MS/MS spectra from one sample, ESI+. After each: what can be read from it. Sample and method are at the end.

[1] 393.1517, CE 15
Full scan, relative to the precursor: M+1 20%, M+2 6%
[128.061,325],[130.053,292],[131.069,321],[131.088,313],[134.066,276],[145.076,504] C9H9N2+,[175.992,374],[176.086,293],[182.123,292],[199.022,279],[204.086,442] C8H14NO5+,[205.087,313] C12H13O3+,[216.090,438],[216.099,337],[216.133,443],[216.206,340],[217.045,435],[219.062,408],[219.075,396],[219.105,286],[219.125,292] C11H15N4O+,[220.098,875] C12H14NO3+,[220.132,347],[247.085,340],[300.109,1000] C14H14N5O3+ loss of C2H7NO3,[301.112,292],[352.090,333],[382.828,415]
Annotation: [M+H]+ of C16H20N6O6; best candidate, uncertain: COC(=O)NC(C(=O)OC)C(O)Cc1c(C)nc2n(C)c3nc[nH]c3c(=O)n12. A better scan would help confirm this. Retention time: 2.2 min.
Structure candidates for C16H20N6O6 [M+H]+, most likely first: COC(=O)NC(C(=O)OC)C(O)Cc1c(C)nc2n(C)c3nc[nH]c3c(=O)n12, p=61%; not listed, p=39%

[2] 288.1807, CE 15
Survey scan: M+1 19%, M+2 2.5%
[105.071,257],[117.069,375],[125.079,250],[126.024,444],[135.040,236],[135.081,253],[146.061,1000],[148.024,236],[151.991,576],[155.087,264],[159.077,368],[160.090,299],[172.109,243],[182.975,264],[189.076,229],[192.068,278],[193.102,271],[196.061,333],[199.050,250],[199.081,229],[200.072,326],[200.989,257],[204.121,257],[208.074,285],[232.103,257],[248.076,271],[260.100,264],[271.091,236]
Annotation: By mass alone: 105.071 C8H9+. Retention time: 2.2 min.

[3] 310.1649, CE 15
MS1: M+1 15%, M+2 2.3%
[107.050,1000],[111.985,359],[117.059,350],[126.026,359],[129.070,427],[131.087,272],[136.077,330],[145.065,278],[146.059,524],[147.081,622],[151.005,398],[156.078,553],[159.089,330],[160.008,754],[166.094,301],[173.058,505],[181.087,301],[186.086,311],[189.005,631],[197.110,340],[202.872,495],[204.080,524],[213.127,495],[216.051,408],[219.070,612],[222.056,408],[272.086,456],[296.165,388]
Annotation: The ion is C16H24NO5+. A better scan would help confirm this. Some main peaks are unassigned, so the spectrum may be mixed. Retention time: 2.2 min.

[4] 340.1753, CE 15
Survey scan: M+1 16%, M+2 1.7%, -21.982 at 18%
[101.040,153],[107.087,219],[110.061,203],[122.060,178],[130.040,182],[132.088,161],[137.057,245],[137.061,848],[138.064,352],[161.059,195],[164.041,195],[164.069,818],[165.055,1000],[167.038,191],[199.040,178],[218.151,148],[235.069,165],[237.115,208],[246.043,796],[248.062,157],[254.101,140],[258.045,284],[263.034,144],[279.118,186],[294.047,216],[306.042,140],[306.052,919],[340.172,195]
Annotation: Ion formula probably C17H26NO6+. A better scan would help confirm this. Some main peaks are unassigned, so the spectrum may be mixed. Retention time: 2.2 min.

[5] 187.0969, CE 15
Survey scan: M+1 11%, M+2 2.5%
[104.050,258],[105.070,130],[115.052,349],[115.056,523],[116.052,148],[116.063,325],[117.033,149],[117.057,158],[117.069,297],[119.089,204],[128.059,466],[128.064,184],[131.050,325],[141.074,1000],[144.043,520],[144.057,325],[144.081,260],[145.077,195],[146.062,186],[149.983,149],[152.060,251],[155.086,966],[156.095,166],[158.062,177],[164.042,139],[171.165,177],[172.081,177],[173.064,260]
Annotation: Ion formula probably C9H15O4+. Possibly formed in the source. Some main peaks are unassigned, so the spectrum may be mixed. Retention time: 2.3 min.

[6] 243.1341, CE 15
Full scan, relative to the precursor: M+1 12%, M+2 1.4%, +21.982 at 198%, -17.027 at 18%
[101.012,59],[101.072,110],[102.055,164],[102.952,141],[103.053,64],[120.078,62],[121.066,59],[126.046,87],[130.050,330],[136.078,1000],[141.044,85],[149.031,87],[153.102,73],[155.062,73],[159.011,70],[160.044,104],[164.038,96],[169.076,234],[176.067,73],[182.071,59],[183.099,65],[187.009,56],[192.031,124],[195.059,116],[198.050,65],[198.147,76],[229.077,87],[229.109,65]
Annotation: By mass alone: 102.055 C4H8NO2+, 101.072 C4H9N2O+. Retention time: 2.3 min.

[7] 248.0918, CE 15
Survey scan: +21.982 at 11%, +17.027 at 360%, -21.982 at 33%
[116.058,66],[117.033,1000] C8H5O+,[117.069,55] C9H9+,[118.065,75] C8H8N+,[128.064,81],[130.050,701] C5H8NO3+,[134.034,62],[134.060,56] C8H8NO+,[136.073,228],[136.077,355],[137.079,128],[145.029,211] C9H5O2+,[145.049,55] C6H9O4+,[148.112,79] C10H14N+ loss of C3O4,[149.059,104] C9H9O2+ loss of C4H5NO2,[149.062,205],[158.958,79],[160.076,56] C10H10NO+ loss of C3H4O3,[174.092,70] C11H12NO+ loss of C2H2O3,[176.070,75] C10H10NO2+ loss of C3H4O2,[177.052,79],[177.059,72],[182.150,58],[187.979,58],[221.057,60],[224.031,86],[230.084,71],[234.096,64]
Annotation: Ion formula probably C13H14NO4+. Retention time: 2.3 min.

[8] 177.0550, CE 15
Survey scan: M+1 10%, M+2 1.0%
[105.034,1000] C7H5O+ loss of C3H4O2,[105.065,78],[105.080,27],[106.036,129],[107.075,59],[108.024,38],[110.078,36],[115.053,51],[117.034,90] C8H5O+ loss of C2H4O2,[118.040,36],[121.033,30],[123.111,39],[133.028,32],[133.055,27],[135.080,54],[135.090,154],[141.072,56],[144.900,32],[145.029,52] C9H5O2+ loss of CH4O,[145.100,33],[148.046,30],[149.063,30],[150.065,28],[153.091,33],[154.067,42],[162.029,43],[163.081,29],[163.089,48]
Annotation: Ion formula probably C10H9O3+. A better scan would help confirm this. Retention time: 2.4 min.

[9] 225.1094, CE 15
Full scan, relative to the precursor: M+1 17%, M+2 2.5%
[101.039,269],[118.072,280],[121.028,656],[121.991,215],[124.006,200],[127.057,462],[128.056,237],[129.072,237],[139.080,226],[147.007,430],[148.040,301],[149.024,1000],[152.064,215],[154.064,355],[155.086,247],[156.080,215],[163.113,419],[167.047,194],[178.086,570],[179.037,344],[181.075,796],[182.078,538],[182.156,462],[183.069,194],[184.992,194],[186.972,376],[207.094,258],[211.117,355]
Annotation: No confident match or formula. Retention time: 2.4 min.

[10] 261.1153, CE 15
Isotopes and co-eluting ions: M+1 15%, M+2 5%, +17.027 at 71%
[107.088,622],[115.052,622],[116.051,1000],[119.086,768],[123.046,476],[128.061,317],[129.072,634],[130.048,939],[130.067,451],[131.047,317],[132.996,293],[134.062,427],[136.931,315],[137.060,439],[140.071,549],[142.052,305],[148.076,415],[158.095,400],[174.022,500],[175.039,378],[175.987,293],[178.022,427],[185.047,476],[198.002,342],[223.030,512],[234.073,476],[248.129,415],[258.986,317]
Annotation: Mass differences fit C5H8O4 to 129.072. By mass alone: 119.086 C9H11+. Retention time: 2.4 min.

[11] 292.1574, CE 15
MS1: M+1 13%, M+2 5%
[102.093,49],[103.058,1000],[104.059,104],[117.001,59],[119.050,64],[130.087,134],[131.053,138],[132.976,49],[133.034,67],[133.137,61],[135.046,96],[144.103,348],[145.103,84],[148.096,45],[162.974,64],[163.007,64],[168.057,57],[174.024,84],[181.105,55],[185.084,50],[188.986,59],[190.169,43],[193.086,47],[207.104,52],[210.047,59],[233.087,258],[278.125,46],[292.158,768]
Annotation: By mass alone: 144.103 C7H14NO2+. Formula candidates: C13H26NO4S+ (score 0.32, explains 52%). Retention time: 2.5 min.

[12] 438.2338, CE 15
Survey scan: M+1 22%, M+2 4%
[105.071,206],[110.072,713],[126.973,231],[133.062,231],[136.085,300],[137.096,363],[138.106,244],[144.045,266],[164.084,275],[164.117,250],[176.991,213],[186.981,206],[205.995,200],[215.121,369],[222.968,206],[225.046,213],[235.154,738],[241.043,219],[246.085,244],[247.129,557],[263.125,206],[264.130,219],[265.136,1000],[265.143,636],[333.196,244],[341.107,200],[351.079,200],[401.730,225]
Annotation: Mass differences fit C8H13NO5 to 235.154. By mass alone: 105.071 C8H9+. Retention time: 2.5 min.

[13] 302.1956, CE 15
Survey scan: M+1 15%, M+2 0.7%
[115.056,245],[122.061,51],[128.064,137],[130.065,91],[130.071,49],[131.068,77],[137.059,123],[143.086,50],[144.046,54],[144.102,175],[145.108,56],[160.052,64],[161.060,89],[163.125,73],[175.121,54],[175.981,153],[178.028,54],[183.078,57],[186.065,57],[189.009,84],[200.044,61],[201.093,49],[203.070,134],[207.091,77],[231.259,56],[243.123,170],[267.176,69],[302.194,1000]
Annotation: Mass differences fit C3H9N to 243.123. By mass alone: 143.086 C11H11+. Retention time: 2.5 min.

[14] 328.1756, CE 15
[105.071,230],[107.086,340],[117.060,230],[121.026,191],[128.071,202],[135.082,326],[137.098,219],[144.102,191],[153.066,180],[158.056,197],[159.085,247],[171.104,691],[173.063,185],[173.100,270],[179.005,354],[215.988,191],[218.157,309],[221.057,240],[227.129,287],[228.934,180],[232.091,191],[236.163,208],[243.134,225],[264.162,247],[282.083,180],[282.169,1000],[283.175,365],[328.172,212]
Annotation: Ion formula probably C16H26NO6+. A better scan would help confirm this. Some main peaks are unassigned, so the spectrum may be mixed. Retention time: 2.6 min.

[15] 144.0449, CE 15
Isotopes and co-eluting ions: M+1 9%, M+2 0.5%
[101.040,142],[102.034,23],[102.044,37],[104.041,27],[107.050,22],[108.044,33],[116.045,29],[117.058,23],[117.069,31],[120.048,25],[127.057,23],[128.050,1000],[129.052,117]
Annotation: Ion formula probably C9H6NO+. Retention time: 2.6 min.

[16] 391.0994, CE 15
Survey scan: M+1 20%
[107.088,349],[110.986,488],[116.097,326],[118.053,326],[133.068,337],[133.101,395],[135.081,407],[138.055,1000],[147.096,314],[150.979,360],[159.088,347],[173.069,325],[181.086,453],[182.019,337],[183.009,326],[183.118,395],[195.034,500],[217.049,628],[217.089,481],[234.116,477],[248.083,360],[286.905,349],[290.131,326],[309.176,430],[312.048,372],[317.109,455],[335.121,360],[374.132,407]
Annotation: Ion formula probably C17H20NaO9+. A better scan would help confirm this. Some main peaks are unassigned, so the spectrum may be mixed. Retention time: 2.6 min.

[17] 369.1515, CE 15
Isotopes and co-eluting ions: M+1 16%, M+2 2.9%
[107.085,98] C8H11+,[108.092,35],[130.067,211],[163.001,196] C6H4NaO4+,[167.041,32],[167.076,30],[169.064,31],[181.012,62] C6H6NaO5+,[184.080,33],[185.077,54],[193.087,60] C11H13O3+,[193.120,798] C10H18NaO2+,[194.125,42],[195.062,66] C8H12NaO4+,[196.073,48],[199.023,278],[200.025,38],[207.019,37],[210.007,31],[213.072,36] C8H14NaO5+,[217.033,111],[218.995,31],[225.110,36] C10H18NaO4+,[235.132,54],[256.031,40],[259.002,56],[338.145,43],[369.152,1000] C16H26NaO8+ precursor
Annotation: Ion formula probably C16H26NaO8+. Retention time: 2.6 min.

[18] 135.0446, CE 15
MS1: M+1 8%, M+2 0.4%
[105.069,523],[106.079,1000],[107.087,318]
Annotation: Ion formula probably C8H7O2+. A better scan would help confirm this. Some main peaks are unassigned, so the spectrum may be mixed. Retention time: 2.6 min.

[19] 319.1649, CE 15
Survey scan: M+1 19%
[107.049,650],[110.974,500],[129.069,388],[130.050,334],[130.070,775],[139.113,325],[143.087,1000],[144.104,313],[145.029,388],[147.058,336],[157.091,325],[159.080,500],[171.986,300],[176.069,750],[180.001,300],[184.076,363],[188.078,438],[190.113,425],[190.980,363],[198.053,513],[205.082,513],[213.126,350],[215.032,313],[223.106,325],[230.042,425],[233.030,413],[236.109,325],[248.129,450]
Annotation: By mass alone: 130.050 C5H8NO3+. Retention time: 2.6 min.

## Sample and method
Acquired on: Waters SYNAPT G2-S
